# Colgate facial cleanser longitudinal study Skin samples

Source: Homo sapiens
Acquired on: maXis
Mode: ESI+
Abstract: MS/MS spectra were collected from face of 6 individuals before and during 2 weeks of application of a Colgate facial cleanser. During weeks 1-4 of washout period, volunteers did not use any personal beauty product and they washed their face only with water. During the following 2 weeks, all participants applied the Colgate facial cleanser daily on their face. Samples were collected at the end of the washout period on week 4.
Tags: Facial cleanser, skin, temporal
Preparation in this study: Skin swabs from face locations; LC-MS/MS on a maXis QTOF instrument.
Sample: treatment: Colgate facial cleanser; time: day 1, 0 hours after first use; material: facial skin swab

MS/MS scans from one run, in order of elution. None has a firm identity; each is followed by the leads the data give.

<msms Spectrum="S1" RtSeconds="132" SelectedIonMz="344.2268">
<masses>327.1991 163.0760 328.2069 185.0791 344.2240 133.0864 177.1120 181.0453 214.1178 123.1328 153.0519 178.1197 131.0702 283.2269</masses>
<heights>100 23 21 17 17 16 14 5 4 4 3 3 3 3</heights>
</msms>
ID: [M+NH4]+ of C14H30O8, probably heptaethylene glycol, OCCOCCOCCOCCOCCOCCOCCO. (p = 0.77).
Fragment ions: 133.0864 = C6H13O3+ (piece *CCOCCOCCO); 163.0760 = C10H11O2+; 177.1120 = C8H17O4+ (piece *CCOCCOCCOCCO); 185.0791 = C9H13O4+; 327.1991 = C14H31O8+ (loss of NH3); 344.2240 = C14H34NO8+ (precursor)
Chance of each structure for C14H30O8 [M+NH4]+: heptaethylene glycol, OCCOCCOCCOCCOCCOCCOCCO (0.77); something else (0.23)

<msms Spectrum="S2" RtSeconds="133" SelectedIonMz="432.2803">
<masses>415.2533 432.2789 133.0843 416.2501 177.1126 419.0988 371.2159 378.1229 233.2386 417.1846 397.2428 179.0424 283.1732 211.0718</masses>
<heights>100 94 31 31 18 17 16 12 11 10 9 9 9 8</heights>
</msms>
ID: Tentative composition C18H42NO10+. Another ion of the same compound would help confirm this. (p = 0.73).
Fragment ions: 177.1126 = C8H17O4+; 283.1732 = C12H27O7+; 397.2428 = C18H37O9+ (loss of H2O + NH3); 415.2533 = C18H39O10+ (loss of NH3); 416.2501 = C17H38NO10+ (loss of CH4); 432.2789 = C18H42NO10+ (precursor)

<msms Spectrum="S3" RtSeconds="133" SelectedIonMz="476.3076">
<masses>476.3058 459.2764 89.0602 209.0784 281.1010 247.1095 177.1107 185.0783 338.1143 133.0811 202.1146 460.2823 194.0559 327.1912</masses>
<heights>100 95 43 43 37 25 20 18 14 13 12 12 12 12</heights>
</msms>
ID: Tentative composition C20H46NO11+. A better scan would help confirm this.

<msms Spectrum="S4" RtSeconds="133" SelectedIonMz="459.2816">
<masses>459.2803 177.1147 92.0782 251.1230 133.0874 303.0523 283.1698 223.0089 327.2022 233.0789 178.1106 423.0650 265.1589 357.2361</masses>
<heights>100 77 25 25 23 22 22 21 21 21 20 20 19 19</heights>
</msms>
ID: Tentative composition C20H43O11+. Some main peaks are unassigned, so the spectrum may be mixed.

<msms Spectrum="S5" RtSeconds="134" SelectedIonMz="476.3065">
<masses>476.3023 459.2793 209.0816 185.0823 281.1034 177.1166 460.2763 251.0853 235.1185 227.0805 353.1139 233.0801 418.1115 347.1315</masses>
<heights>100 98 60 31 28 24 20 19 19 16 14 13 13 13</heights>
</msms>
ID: Tentative composition C20H46NO11+. A better scan would help confirm this.

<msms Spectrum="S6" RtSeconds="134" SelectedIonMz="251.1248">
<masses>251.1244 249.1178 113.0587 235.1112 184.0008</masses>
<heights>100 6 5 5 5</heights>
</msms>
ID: Tentative composition C12H20NaO4+.

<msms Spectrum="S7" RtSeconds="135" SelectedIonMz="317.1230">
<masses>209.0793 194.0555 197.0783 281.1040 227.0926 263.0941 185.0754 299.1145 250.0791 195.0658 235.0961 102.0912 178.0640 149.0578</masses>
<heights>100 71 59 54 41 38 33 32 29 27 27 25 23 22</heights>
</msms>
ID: The ion is C14H21O8+. A better scan would help confirm this.

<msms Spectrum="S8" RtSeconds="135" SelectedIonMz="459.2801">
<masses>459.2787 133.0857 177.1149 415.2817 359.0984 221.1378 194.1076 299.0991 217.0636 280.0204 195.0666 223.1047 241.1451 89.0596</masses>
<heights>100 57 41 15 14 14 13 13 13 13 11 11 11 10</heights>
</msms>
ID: The ion is C20H43O11+. A better scan would help confirm this.

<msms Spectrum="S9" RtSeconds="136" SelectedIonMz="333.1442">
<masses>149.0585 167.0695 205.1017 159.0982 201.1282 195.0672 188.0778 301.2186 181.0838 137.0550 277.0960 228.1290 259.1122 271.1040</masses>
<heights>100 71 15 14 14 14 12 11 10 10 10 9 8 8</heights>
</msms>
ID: Ranked ion formulas (unconfirmed): C17H21N2O5+ 0.44. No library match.

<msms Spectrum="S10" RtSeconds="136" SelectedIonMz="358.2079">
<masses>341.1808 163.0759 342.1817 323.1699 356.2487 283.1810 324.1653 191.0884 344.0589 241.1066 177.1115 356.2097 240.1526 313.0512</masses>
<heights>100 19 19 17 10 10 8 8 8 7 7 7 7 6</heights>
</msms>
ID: Ion C15H28N5O5+, likely [M+H]+ of C15H27N5O5; structure open. A better scan would help confirm this. (p = 0.77).
Fragment ions: 163.0759 = C10H11O2+; 177.1115 = C8H17O4+; 323.1699 = C15H23N4O4+ (loss of H2O + NH3); 324.1653 = C14H22N5O4+ (loss of CH6O); 341.1808 = C15H25N4O5+ (loss of NH3)
Chance of each structure for C15H27N5O5 [M+H]+: CC(C)=CCN(CC1CCOC1)C(=N[N+](=O)[O-])N(C)CC(N)C(=O)O (0.11); something else (0.89)

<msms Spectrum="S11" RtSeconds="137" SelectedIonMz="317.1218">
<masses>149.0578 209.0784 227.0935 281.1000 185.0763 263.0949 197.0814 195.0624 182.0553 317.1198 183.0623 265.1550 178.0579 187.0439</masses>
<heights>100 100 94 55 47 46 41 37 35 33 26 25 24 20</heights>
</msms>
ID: The ion is C14H21O8+. A better scan would help confirm this. Some main peaks are unassigned, so the spectrum may be mixed.

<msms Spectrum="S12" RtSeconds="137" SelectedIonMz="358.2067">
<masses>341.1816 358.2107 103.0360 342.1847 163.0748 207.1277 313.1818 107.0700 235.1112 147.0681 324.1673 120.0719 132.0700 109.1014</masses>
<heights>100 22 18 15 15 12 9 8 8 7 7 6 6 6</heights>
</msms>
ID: Ion C15H28N5O5+, likely [M+H]+ of C15H27N5O5; structure open. A better scan would help confirm this. (p = 0.77).
Fragment ions: 107.0700 = C4H11O3+; 109.1014 = C8H13+; 163.0748 = C10H11O2+; 324.1673 = C14H22N5O4+ (loss of CH6O); 341.1816 = C15H25N4O5+ (loss of NH3); 358.2107 = C15H28N5O5+ (precursor)
Chance of each structure for C15H27N5O5 [M+H]+: CC(C)=CCN(CC1CCOC1)C(=N[N+](=O)[O-])N(C)CC(N)C(=O)O (0.11); something else (0.89)

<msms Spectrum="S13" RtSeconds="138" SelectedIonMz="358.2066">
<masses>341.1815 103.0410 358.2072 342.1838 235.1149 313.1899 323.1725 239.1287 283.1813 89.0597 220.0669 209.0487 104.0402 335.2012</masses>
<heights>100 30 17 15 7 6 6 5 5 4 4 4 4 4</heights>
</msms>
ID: Ion C15H28N5O5+, likely [M+H]+ of C15H27N5O5; structure open. (p = 0.83).
Fragment ions: 89.0597 = C4H9O2+; 220.0669 = C5H10N5O5+; 323.1725 = C15H23N4O4+ (loss of H2O + NH3); 341.1815 = C15H25N4O5+ (loss of NH3); 358.2072 = C15H28N5O5+ (precursor)
Chance of each structure for C15H27N5O5 [M+H]+: CC(C)=CCN(CC1CCOC1)C(=N[N+](=O)[O-])N(C)CC(N)C(=O)O (0.20); something else (0.80)

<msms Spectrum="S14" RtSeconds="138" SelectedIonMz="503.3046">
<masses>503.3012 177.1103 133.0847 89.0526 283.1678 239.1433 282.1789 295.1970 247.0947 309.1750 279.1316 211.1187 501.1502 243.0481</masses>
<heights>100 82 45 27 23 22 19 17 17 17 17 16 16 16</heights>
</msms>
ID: The ion is C22H47O12+. A better scan would help confirm this. Some main peaks are unassigned, so the spectrum may be mixed.

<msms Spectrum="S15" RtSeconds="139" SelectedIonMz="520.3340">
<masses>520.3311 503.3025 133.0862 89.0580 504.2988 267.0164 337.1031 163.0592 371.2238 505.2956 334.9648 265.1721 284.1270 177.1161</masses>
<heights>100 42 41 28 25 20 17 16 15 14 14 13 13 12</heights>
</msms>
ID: Tentative composition C22H50NO12+.

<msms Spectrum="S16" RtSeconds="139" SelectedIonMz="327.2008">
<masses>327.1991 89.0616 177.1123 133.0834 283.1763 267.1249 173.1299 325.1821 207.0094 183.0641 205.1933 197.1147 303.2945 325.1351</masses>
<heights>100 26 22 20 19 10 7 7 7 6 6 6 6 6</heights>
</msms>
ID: Tentative composition C14H31O8+.

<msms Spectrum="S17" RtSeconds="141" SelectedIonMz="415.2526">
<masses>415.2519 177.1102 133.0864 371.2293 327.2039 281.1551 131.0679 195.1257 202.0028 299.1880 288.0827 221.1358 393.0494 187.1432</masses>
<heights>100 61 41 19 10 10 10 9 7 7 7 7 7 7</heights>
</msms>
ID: The ion is C18H39O10+. A better scan would help confirm this.

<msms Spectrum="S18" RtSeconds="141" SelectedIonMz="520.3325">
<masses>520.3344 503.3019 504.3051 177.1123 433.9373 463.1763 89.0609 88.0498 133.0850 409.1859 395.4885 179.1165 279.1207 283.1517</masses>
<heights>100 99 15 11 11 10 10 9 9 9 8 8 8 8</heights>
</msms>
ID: [M+NH4]+ of C22H46O12, probably undecaethylene glycol, OCCOCCOCCOCCOCCOCCOCCOCCOCCOCCOCCO. A better scan would help confirm this. (p = 0.78).
Fragment ions: 133.0850 = C6H13O3+ (piece *CCOCCOCCO); 177.1123 = C8H17O4+ (piece *CCOCCOCCOCCO); 279.1207 = C15H19O5+; 283.1517 = C15H23O5+; 503.3019 = C22H47O12+ (loss of NH3); 520.3344 = C22H50NO12+ (precursor)
Chance of each structure for C22H46O12 [M+NH4]+: undecaethylene glycol, OCCOCCOCCOCCOCCOCCOCCOCCOCCOCCOCCO (0.78); something else (0.22)

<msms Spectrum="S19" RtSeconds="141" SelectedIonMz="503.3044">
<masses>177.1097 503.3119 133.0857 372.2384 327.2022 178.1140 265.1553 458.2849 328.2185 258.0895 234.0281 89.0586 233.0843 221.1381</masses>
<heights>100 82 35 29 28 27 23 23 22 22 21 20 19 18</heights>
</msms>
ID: Precursor loses CH3NO to 458.2849. By mass alone: 89.0586 C4H9O2+. Commonly read as 89.0586 (polyethylene glycol unit), though other structures fit. No confident formula. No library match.

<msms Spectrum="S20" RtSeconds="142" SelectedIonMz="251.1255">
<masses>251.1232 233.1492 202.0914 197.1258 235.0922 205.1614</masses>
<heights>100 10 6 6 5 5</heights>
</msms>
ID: Tentative composition C12H20NaO4+. A better scan would help confirm this.

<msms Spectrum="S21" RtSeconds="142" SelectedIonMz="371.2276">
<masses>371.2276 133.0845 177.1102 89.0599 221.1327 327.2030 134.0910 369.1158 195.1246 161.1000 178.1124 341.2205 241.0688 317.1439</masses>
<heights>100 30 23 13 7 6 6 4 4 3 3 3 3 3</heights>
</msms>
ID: The ion is C16H35O9+. A better scan would help confirm this.

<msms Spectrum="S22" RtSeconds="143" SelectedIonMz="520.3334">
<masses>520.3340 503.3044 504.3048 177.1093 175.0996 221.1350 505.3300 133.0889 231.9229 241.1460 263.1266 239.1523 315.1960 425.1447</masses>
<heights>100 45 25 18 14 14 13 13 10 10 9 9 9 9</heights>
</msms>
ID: Tentative composition C22H50NO12+.

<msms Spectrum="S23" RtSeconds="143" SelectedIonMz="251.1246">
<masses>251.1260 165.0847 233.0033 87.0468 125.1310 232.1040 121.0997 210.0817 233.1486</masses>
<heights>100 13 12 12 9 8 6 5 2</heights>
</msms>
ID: Tentative composition C12H20NaO4+. A better scan would help confirm this.

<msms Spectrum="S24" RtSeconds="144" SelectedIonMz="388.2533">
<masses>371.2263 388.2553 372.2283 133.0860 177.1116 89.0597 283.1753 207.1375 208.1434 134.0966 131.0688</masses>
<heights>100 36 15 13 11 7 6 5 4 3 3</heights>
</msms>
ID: [M+NH4]+ of C16H34O9, probably Octaethylene glycol, OCCOCCOCCOCCOCCOCCOCCOCCO. Likely class: Organooxygen compounds. (p = 0.86).
Fragment ions: 89.0597 = C4H9O2+ (piece *CCOCCO); 133.0860 = C6H13O3+ (piece *CCOCCOCCO); 177.1116 = C8H17O4+ (piece *CCOCCOCCOCCO); 207.1375 = C13H19O2+; 283.1753 = C12H27O7+ (piece *OCCOCCOCCOCCOCCOCCO); 371.2263 = C16H35O9+ (loss of NH3); 388.2553 = C16H38NO9+ (precursor)
Chance of each structure for C16H34O9 [M+NH4]+: Octaethylene glycol, OCCOCCOCCOCCOCCOCCOCCOCCO (0.86); something else (0.14)

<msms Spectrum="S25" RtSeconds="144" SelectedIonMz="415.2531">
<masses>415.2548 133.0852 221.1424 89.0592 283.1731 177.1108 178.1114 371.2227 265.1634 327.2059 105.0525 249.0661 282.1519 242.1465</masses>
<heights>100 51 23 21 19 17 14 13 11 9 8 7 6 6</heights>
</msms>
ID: [M+H]+ of C18H38O10, probably Nonaethylene glycol, OCCOCCOCCOCCOCCOCCOCCOCCOCCO. A better scan would help confirm this. (p = 0.76).
Fragment ions: 89.0592 = C4H9O2+ (piece *CCOCCO); 133.0852 = C6H13O3+ (piece *CCOCCOCCO); 177.1108 = C8H17O4+ (piece *CCOCCOCCOCCO); 265.1634 = C12H25O6+ (piece *CCOCCOCCOCCOCCOCCO); 283.1731 = C12H27O7+ (piece *OCCOCCOCCOCCOCCOCCO); 415.2548 = C18H39O10+ (precursor)
Chance of each structure for C18H38O10 [M+H]+: Nonaethylene glycol, OCCOCCOCCOCCOCCOCCOCCOCCOCCO (0.76); OCCOCCOCCOCC(COCCO)COCCOCCOCCO (0.05); OCCOCCOCCOCCOCCOCC(O)CCC(CO)(CO)CO (0.04); something else (0.15)

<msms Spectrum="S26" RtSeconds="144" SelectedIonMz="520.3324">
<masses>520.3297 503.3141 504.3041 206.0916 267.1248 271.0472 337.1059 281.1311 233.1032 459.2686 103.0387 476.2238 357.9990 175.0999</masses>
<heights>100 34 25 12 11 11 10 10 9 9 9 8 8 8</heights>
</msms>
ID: Tentative composition C22H50NO12+. A better scan would help confirm this.

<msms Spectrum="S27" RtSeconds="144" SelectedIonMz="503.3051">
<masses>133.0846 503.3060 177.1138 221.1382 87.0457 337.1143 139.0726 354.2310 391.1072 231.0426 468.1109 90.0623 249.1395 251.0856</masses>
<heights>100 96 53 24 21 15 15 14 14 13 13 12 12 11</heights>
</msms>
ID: [M+H]+ of C22H46O12, probably undecaethylene glycol, OCCOCCOCCOCCOCCOCCOCCOCCOCCOCCOCCO.

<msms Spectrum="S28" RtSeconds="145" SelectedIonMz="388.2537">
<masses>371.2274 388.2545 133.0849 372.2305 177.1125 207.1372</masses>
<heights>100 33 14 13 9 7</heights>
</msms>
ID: [M+NH4]+ of C16H34O9, probably Octaethylene glycol, OCCOCCOCCOCCOCCOCCOCCOCCO. (p = 0.89).
Fragment ions: 133.0849 = C6H13O3+ (piece *CCOCCOCCO); 177.1125 = C8H17O4+ (piece *CCOCCOCCOCCO); 207.1372 = C13H19O2+; 371.2274 = C16H35O9+ (loss of NH3); 388.2545 = C16H38NO9+ (precursor)
Chance of each structure for C16H34O9 [M+NH4]+: Octaethylene glycol, OCCOCCOCCOCCOCCOCCOCCOCCO (0.89); something else (0.11)

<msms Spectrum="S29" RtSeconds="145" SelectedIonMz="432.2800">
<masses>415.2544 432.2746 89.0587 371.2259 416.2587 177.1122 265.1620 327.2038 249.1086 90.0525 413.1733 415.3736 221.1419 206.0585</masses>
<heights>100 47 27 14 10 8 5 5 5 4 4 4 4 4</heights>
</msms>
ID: [M+NH4]+ of C18H38O10, probably Nonaethylene glycol, OCCOCCOCCOCCOCCOCCOCCOCCOCCO. (p = 0.81).
Fragment ions: 89.0587 = C4H9O2+ (piece *CCOCCO); 177.1122 = C8H17O4+ (piece *CCOCCOCCOCCO); 371.2259 = C16H35O9+ (piece *OCCOCCOCCOCCOCCOCCOCCOCCO); 415.2544 = C18H39O10+ (loss of NH3); 432.2746 = C18H42NO10+ (precursor)
Chance of each structure for C18H38O10 [M+NH4]+: Nonaethylene glycol, OCCOCCOCCOCCOCCOCCOCCOCCOCCO (0.81); something else (0.19)
